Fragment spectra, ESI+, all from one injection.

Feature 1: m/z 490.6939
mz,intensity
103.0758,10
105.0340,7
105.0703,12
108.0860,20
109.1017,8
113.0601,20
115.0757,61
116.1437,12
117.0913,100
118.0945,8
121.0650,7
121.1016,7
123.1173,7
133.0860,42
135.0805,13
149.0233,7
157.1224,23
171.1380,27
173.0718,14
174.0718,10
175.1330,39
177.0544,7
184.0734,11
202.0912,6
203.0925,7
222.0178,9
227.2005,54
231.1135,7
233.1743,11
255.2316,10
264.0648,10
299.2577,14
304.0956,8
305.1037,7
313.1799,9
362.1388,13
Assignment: By mass alone: 123.1173 C9H15+, 121.1016 C9H13+, 121.0650 C8H9O+, 117.0913 C6H13O2+, 116.1437 C7H18N+, 115.0757 C6H11O2+, 113.0601 C6H9O2+, 109.1017 C8H13+, 105.0703 C8H9+, 103.0758 C5H11O2+. Formula: undetermined. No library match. tR 1830 s.

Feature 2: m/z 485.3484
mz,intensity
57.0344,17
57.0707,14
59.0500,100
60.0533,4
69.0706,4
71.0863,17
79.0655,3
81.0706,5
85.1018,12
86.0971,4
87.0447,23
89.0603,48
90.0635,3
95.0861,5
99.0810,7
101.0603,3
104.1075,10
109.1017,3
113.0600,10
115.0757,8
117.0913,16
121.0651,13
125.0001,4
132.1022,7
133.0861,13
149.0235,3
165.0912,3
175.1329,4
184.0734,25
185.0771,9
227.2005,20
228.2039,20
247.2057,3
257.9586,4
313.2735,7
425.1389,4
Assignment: By mass alone: 132.1022 C6H14NO2+, 121.0651 C8H9O+, 117.0913 C6H13O2+, 115.0757 C6H11O2+, 113.0600 C6H9O2+, 104.1075 C5H14NO+, 99.0810 C6H11O+, 89.0603 C4H9O2+, 87.0447 C4H7O2+, 85.1018 C6H13+, 81.0706 C6H9+, 71.0863 C5H11+, 59.0500 C3H7O+, 57.0707 C4H9+, 57.0344 C3H5O+. Commonly read as 89.0603 (polyethylene glycol unit), though other structures fit. Formula: undetermined. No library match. tR 1832 s.

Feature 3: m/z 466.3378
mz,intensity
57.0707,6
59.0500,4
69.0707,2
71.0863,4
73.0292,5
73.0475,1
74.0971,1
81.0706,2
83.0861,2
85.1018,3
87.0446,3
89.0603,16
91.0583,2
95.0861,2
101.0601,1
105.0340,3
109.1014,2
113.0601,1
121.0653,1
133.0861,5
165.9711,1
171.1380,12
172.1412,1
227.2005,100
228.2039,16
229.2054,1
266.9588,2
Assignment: By mass alone: 89.0603 C4H9O2+, 57.0707 C4H9+. Commonly read as 89.0603 (polyethylene glycol unit), though other structures fit. Formula: undetermined. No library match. tR 1840 s.

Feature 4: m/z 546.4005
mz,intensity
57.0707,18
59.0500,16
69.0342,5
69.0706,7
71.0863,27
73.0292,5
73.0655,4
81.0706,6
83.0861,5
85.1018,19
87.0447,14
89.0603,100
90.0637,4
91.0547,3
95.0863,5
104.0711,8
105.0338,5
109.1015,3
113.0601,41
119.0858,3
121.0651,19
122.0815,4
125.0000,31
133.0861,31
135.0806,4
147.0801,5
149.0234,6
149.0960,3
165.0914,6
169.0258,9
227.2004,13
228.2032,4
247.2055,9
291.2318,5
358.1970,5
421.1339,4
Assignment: By mass alone: 169.0258 C6H5N2O4+, 121.0651 C8H9O+, 113.0601 C6H9O2+, 104.0711 C4H10NO2+, 95.0863 C7H11+, 89.0603 C4H9O2+, 87.0447 C4H7O2+, 85.1018 C6H13+, 83.0861 C6H11+, 81.0706 C6H9+, 73.0292 C3H5O2+, 71.0863 C5H11+, 69.0706 C5H9+, 59.0500 C3H7O+, 57.0707 C4H9+. Commonly read as 89.0603 (polyethylene glycol unit), though other structures fit. Formula: undetermined. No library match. tR 1838 s.

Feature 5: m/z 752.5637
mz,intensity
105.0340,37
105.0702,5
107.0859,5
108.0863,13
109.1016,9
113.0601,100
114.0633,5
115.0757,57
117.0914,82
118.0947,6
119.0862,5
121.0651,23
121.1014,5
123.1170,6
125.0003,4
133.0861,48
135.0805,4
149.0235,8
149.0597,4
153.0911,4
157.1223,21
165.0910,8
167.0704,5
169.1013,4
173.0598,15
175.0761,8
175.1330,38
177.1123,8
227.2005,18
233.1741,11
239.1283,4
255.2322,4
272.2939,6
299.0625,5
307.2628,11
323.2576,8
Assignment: By mass alone: 123.1170 C9H15+, 121.1014 C9H13+, 121.0651 C8H9O+, 117.0914 C6H13O2+, 115.0757 C6H11O2+, 113.0601 C6H9O2+, 109.1016 C8H13+, 105.0702 C8H9+. Formula: undetermined. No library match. tR 1829 s.

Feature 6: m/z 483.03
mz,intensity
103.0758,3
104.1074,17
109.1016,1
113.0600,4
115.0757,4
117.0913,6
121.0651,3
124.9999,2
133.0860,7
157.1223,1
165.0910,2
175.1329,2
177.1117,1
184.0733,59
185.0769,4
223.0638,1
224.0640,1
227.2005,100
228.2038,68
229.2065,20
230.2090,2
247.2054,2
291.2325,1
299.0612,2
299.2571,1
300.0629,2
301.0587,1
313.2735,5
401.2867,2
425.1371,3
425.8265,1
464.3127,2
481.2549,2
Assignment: By mass alone: 117.0913 C6H13O2+, 104.1074 C5H14NO+. Commonly read as 104.1074 (choline), though other structures fit. Formula: undetermined. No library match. tR 1834 s.

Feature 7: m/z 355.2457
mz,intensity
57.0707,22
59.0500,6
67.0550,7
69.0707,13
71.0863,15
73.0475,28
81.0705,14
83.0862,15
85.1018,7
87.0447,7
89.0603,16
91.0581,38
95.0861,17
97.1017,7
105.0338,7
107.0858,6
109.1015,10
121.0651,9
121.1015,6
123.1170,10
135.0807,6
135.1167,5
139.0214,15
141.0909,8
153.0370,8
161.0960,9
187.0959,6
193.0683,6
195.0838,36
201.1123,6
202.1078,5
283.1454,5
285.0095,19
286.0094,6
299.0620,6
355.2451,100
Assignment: By mass alone: 123.1170 C9H15+, 121.1015 C9H13+, 121.0651 C8H9O+, 109.1015 C8H13+, 107.0858 C8H11+, 97.1017 C7H13+, 95.0861 C7H11+, 89.0603 C4H9O2+, 87.0447 C4H7O2+, 85.1018 C6H13+, 83.0862 C6H11+, 81.0705 C6H9+, 71.0863 C5H11+, 69.0707 C5H9+, 67.0550 C5H7+, 59.0500 C3H7O+, 57.0707 C4H9+. Commonly read as 89.0603 (polyethylene glycol unit), though other structures fit. Formula: undetermined. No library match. tR 1838 s.

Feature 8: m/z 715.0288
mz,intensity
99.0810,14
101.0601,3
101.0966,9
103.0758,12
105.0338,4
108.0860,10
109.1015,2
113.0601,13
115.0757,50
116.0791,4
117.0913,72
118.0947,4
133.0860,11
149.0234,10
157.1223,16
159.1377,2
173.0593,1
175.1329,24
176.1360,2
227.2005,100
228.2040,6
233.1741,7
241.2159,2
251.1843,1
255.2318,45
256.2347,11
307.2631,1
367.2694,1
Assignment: By mass alone: 117.0913 C6H13O2+, 115.0757 C6H11O2+, 113.0601 C6H9O2+, 103.0758 C5H11O2+, 101.0966 C6H13O+, 99.0810 C6H11O+. Formula: undetermined. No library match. tR 1842 s.

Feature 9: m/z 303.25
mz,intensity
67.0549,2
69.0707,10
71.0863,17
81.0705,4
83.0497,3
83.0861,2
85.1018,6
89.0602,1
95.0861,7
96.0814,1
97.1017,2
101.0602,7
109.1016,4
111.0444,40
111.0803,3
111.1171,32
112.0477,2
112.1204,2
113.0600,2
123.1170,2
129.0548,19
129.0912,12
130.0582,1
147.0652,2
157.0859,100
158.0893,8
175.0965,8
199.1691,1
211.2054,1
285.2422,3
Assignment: By mass alone: 101.0602 C5H9O2+, 95.0861 C7H11+, 85.1018 C6H13+, 71.0863 C5H11+, 69.0707 C5H9+. Formula: undetermined. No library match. tR 1829 s.

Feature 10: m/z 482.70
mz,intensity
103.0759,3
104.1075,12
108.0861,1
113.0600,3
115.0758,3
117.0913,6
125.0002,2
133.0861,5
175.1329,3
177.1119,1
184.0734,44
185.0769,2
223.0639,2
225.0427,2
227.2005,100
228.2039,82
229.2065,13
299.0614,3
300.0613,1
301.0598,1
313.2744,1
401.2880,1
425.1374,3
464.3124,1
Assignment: By mass alone: 117.0913 C6H13O2+, 104.1075 C5H14NO+. Formula: undetermined. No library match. tR 1833 s.

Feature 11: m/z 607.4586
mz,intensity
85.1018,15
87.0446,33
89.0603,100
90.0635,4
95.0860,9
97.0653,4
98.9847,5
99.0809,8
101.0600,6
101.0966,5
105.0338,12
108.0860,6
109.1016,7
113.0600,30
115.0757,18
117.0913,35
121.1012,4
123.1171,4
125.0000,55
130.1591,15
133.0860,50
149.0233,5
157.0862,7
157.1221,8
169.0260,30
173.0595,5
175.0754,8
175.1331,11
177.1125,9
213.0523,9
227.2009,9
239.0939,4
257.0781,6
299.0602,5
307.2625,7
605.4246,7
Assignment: By mass alone: 117.0913 C6H13O2+, 115.0757 C6H11O2+, 113.0600 C6H9O2+, 109.1016 C8H13+, 101.0966 C6H13O+, 101.0600 C5H9O2+, 99.0809 C6H11O+, 95.0860 C7H11+, 89.0603 C4H9O2+, 87.0446 C4H7O2+, 85.1018 C6H13+. Commonly read as 89.0603 (polyethylene glycol unit), though other structures fit. Formula: undetermined. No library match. tR 1831 s.

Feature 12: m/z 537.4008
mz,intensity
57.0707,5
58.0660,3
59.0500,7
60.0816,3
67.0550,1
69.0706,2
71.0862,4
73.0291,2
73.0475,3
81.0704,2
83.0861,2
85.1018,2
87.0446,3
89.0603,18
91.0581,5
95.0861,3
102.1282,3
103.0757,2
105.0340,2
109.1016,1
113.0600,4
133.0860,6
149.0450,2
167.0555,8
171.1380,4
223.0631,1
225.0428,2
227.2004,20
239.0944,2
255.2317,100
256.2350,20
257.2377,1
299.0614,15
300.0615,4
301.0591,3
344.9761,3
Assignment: By mass alone: 89.0603 C4H9O2+, 59.0500 C3H7O+. Commonly read as 89.0603 (polyethylene glycol unit), though other structures fit. Formula: undetermined. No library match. tR 1839 s.

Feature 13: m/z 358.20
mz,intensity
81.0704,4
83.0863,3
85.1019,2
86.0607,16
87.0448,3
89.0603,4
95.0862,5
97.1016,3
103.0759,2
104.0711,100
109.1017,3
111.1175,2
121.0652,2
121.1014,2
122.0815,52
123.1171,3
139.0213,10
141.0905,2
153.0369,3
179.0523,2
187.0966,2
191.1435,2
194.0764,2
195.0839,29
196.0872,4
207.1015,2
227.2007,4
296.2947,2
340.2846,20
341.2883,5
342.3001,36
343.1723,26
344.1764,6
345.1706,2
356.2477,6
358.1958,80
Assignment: By mass alone: 122.0815 C4H12NO3+, 104.0711 C4H10NO2+, 86.0607 C4H8NO+. Formula: undetermined. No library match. tR 1836 s.

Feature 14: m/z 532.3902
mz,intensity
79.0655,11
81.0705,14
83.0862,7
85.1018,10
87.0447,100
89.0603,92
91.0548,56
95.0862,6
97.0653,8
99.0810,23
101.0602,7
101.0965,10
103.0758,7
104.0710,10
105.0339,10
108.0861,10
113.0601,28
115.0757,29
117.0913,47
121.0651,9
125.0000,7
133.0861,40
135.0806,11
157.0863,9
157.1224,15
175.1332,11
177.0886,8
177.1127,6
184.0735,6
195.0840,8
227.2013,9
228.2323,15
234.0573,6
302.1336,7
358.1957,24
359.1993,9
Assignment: By mass alone: 157.0863 C8H13O3+, 121.0651 C8H9O+, 117.0913 C6H13O2+, 115.0757 C6H11O2+, 113.0601 C6H9O2+, 104.0710 C4H10NO2+, 103.0758 C5H11O2+, 101.0965 C6H13O+, 101.0602 C5H9O2+, 99.0810 C6H11O+, 97.0653 C6H9O+, 95.0862 C7H11+, 91.0548 C7H7+, 89.0603 C4H9O2+, 87.0447 C4H7O2+, 85.1018 C6H13+, 83.0862 C6H11+, 81.0705 C6H9+. Commonly read as 91.0548 (benzyl or tropylium), 89.0603 (polyethylene glycol unit), though other structures fit. Formula: undetermined. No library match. tR 1839 s.

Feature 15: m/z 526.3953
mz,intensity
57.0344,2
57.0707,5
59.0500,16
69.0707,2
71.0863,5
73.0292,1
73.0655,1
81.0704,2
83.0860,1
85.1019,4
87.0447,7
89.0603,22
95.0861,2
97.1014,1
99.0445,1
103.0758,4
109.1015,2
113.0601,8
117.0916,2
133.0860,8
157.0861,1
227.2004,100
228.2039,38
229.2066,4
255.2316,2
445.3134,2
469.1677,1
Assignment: By mass alone: 113.0601 C6H9O2+, 89.0603 C4H9O2+, 87.0447 C4H7O2+, 71.0863 C5H11+, 59.0500 C3H7O+. Commonly read as 89.0603 (polyethylene glycol unit), though other structures fit. Formula: undetermined. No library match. tR 1843 s.

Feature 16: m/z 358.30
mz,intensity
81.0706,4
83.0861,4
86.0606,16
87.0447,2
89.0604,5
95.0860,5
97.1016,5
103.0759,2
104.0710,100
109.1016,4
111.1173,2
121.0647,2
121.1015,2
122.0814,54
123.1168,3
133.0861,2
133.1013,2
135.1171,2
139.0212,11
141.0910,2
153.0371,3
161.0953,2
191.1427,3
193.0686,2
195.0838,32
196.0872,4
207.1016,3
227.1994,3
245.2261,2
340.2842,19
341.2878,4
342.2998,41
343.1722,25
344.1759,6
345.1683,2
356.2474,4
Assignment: By mass alone: 122.0814 C4H12NO3+, 104.0710 C4H10NO2+, 95.0860 C7H11+, 86.0606 C4H8NO+. Formula: undetermined. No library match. tR 1833 s.

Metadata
Organism: Theonella swinhoei
MS platform: Q Exactive
Preparation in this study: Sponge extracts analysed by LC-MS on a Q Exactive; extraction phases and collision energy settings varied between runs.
Data set: Theonella swinhoei (white chemotype)
MassIVE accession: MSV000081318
